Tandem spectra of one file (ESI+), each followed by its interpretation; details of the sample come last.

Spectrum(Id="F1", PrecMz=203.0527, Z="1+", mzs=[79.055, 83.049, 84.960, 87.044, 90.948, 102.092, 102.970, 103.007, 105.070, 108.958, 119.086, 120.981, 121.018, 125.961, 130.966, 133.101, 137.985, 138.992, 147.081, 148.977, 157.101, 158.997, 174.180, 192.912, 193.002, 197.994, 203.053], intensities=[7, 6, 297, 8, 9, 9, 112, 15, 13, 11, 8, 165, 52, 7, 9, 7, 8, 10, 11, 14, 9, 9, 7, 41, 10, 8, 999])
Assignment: Tentative composition C6H12NaO6+. This scan alone may not settle the call. RT = 150 s

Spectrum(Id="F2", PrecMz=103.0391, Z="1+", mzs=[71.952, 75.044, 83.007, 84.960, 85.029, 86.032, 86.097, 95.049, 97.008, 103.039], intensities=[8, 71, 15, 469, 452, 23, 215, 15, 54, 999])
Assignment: Precursor loses H2O to 85.029, CO to 75.044. Low-mass fragments fit 85.029 C4H5O2+, 75.044 C3H7O2+. No confident formula. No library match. RT = 156 s

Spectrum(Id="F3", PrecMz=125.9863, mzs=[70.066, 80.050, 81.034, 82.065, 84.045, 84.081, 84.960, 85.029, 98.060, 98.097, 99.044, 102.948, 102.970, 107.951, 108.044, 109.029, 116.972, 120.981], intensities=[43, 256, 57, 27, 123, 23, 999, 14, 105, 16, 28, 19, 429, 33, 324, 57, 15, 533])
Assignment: Reads as calcium adduct ion (CaC3H4NO2+). RT = 158 s

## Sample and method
Source given for the study: Solanum lycopersicum
Instrument: Q Exactive
Preparation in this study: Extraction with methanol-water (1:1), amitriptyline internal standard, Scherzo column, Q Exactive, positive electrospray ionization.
Run details: material: soil; method: Scherzo column, positive ESI, Q Exactive; extract: methanol-water (1:1)
Title: Tomato Endophyte Positive Mode
